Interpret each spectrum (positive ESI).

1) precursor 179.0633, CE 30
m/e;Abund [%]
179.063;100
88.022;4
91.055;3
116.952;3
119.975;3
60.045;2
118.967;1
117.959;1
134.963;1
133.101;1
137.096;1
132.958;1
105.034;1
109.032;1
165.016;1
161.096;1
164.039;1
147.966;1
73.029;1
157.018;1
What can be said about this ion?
Reads as inorganic or metal-containing ion. A better scan would help confirm this. Eluted at 443 s.

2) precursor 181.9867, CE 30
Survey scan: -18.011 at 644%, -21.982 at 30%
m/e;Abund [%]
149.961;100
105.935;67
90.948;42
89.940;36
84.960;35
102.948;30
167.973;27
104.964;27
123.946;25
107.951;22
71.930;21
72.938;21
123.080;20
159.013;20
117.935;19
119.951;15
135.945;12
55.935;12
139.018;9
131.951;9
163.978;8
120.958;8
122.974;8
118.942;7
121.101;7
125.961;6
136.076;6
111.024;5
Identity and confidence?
Reads as inorganic or metal-containing ion. Eluted at 443 s.

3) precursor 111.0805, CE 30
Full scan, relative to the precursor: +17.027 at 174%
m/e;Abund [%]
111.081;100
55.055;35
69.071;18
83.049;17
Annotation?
Likely formula C7H10O ([M+H]+, ion C7H11O+). Eluted at 444 s.
Annotated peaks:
m/z 55.055 C4H7+ loss of C3H4O
m/z 69.071 C5H9+ loss of C2H2O
m/z 83.049 C5H7O+ loss of C2H4
m/z 111.081 C7H11O+ precursor

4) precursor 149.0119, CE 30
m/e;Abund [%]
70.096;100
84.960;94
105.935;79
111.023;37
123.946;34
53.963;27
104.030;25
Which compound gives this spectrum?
Reads as inorganic or metal-containing ion. A better scan would help confirm this. Eluted at 444 s.

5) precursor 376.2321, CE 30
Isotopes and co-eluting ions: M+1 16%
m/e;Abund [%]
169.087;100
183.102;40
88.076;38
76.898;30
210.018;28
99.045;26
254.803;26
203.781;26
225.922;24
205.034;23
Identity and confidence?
Ion formula probably C18H34NO7+. Eluted at 444 s.
Annotated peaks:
m/z 88.076 C4H10NO+
m/z 99.045 C5H7O2+
m/z 169.087 C9H13O3+
m/z 183.102 C10H15O3+

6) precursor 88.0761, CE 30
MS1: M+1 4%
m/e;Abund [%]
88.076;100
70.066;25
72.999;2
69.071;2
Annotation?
The ion is C4H10NO+. Eluted at 445 s.
Annotated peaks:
m/z 70.066 C4H8N+ loss of H2O
m/z 88.076 C4H10NO+ precursor
Structure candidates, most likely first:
Diethanolamine, OCCNCCO as [M+H-H2O]+ 0.28
1,2-dimethylaziridin-2-ol, CN1CC1(C)O as [M+H]+ 0.05
2-(1-Aziridinyl)ethanol, OCCN1CC1 as [M+H]+ 0.04
other 0.63

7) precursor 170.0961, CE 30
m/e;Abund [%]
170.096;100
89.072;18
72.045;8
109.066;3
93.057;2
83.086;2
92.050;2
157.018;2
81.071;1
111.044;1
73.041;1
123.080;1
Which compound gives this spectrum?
The ion is C12H12N+. Eluted at 445 s.

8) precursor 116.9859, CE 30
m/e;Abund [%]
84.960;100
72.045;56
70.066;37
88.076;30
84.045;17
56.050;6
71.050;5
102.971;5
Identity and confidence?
Neutral losses: CH4O to 84.960. Eluted at 445 s.

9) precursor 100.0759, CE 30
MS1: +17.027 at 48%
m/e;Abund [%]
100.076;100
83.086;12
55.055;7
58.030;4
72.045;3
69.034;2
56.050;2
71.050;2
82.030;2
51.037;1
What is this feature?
Ion formula probably C5H10NO+. Eluted at 445 s.
Annotated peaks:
m/z 55.055 C4H7+ loss of CH3NO
m/z 56.050 C3H6N+ loss of C2H4O
m/z 58.030 C2H4NO+ loss of C3H6
m/z 69.034 C4H5O+ loss of CH5N
m/z 71.050 C4H7O+ loss of CH3N
m/z 72.045 C3H6NO+ loss of C2H4
m/z 100.076 C5H10NO+ precursor

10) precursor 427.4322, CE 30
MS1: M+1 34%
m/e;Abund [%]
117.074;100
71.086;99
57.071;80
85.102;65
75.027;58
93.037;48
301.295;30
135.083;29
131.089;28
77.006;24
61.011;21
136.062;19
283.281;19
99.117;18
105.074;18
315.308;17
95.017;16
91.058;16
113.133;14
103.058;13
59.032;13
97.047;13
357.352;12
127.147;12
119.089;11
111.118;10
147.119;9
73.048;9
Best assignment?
Fragments with one fitting formula: 136.062 C5H6N5+, 113.133 C8H17+, 111.118 C8H15+, 99.117 C7H15+, 85.102 C6H13+, 71.086 C5H11+. Often a marker: 136.062 (protonated adenine); isomers are possible. Eluted at 445 s.

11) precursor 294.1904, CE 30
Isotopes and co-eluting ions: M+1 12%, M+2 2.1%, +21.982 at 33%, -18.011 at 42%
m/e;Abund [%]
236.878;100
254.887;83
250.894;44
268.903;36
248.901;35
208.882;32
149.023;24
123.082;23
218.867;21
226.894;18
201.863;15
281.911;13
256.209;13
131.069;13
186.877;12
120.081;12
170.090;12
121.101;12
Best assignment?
Reads as inorganic or metal-containing ion. Eluted at 447 s.

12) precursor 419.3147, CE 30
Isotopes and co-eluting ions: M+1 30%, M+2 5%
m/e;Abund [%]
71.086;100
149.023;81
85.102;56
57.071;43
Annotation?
Likely formula C26H42O4 ([M+H]+, ion C26H43O4+). This spectrum alone may not be enough to confirm it. Eluted at 447 s.
Annotated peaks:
m/z 57.071 C4H9+
m/z 71.086 C5H11+
m/z 85.102 C6H13+
m/z 149.023 C8H5O3+

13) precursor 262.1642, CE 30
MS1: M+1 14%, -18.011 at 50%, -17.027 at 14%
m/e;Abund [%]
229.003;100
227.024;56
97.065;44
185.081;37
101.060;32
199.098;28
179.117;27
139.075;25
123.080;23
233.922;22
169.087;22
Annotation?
Ion formula probably C12H24NO5+. A better scan would help confirm this. Eluted at 448 s.
Annotated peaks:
m/z 97.065 C6H9O+
m/z 101.060 C5H9O2+
m/z 123.080 C8H11O+
m/z 139.075 C8H11O2+
m/z 169.087 C9H13O3+ loss of C3H11NO2
m/z 185.081 C9H13O4+ loss of C3H11NO
m/z 199.098 C10H15O4+ loss of C2H9NO

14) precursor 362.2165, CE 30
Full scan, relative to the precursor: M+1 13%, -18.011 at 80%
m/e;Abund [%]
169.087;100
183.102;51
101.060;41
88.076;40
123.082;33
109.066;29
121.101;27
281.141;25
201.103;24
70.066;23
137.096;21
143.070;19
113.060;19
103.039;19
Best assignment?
Ion formula probably C17H32NO7+. Eluted at 448 s.
Annotated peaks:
m/z 101.060 C5H9O2+
m/z 103.039 C4H7O3+
m/z 109.066 C7H9O+
m/z 113.060 C6H9O2+
m/z 121.101 C9H13+
m/z 123.082 C8H11O+
m/z 137.096 C9H13O+
m/z 143.070 C7H11O3+
m/z 169.087 C9H13O3+
m/z 183.102 C10H15O3+

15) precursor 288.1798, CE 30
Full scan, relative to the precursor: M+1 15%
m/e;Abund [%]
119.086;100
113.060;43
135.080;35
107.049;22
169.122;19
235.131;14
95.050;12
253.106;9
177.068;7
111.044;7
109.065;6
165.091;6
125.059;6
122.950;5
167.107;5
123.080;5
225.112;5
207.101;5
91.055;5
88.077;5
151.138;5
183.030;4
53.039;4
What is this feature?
Likely formula C14H22O5 ([M+NH4]+, ion C14H26NO5+). Eluted at 448 s.
Annotated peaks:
m/z 53.039 C4H5+
m/z 91.055 C7H7+
m/z 95.050 C6H7O+
m/z 107.049 C7H7O+
m/z 109.065 C7H9O+
m/z 111.044 C6H7O2+
m/z 113.060 C6H9O2+
m/z 119.086 C9H11+
m/z 123.080 C8H11O+
m/z 125.059 C7H9O2+
m/z 135.080 C9H11O+
m/z 167.107 C10H15O2+
m/z 169.122 C10H17O2+
m/z 225.112 C12H17O4+ loss of C2H9NO

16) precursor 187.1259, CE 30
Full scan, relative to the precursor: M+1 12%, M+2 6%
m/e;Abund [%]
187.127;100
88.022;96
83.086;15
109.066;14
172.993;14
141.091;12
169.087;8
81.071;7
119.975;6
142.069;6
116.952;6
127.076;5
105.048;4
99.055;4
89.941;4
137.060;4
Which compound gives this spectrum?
Likely formula C9H18N2S ([M+H]+, ion C9H19N2S+). Eluted at 449 s.
Annotated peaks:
m/z 81.071 C6H9+
m/z 83.086 C6H11+
m/z 88.022 C3H6NS+ loss of C6H13N
m/z 105.048 C3H9N2S+ loss of C6H10
m/z 142.069 C7H12NS+ loss of C2H7N
m/z 187.127 C9H19N2S+ precursor
Structure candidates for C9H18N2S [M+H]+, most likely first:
3-cyclohexyl-1,1-dimethylthiourea, CN(C)C(=S)NC1CCCCC1 0.45
other 0.55

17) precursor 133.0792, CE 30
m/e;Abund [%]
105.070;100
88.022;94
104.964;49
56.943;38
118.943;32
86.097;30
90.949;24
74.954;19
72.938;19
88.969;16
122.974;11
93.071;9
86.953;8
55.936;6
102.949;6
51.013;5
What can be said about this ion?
Ion formula probably C5H13N2S+. Some main peaks are unassigned, so the spectrum may be mixed. Eluted at 449 s.

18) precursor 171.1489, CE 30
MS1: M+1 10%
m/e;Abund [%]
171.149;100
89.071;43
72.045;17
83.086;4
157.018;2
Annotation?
Tentatively 3-Cyclohexyl-1,1-dimethylurea, CN(C)C(=O)NC1CCCCC1 (C9H18N2O, [M+H]+). Eluted at 450 s.
Annotated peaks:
m/z 72.045 C3H6NO+ loss of C6H13N
m/z 83.086 C6H11+ loss of C3H8N2O
m/z 89.071 C3H9N2O+ loss of C6H10
m/z 171.149 C9H19N2O+ precursor
Structure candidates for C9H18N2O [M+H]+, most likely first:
3-Cyclohexyl-1,1-dimethylurea, CN(C)C(=O)NC1CCCCC1 0.66
other 0.34

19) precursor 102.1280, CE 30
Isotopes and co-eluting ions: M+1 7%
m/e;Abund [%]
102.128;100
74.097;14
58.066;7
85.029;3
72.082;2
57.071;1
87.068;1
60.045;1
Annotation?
Likely Triethylamine, CCN(CC)CC (C6H15N, [M+H]+). Likely class: Organonitrogen compounds. Eluted at 450 s.
Annotated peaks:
m/z 57.071 C4H9+ loss of C2H7N
m/z 58.066 C3H8N+ loss of C3H8
m/z 72.082 C4H10N+ loss of C2H6
m/z 74.097 C4H12N+ loss of C2H4
m/z 102.128 C6H16N+ precursor
Structure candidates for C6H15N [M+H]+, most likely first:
Triethylamine, CCN(CC)CC 0.76
other 0.24

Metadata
Organism: Homo sapiens
Acquired on: Agilent 6545 QTOF
This injection: material: breast cancer cells; strain: MDA-MB-231; extract: 80% methanol; genotype: KDM2B knockdown (shKDM2B); chromatography: Reversed phase; Agilent InfityLab Poroshell 120 SB-C18 (100 x 2.1mm, 2.7um)
Data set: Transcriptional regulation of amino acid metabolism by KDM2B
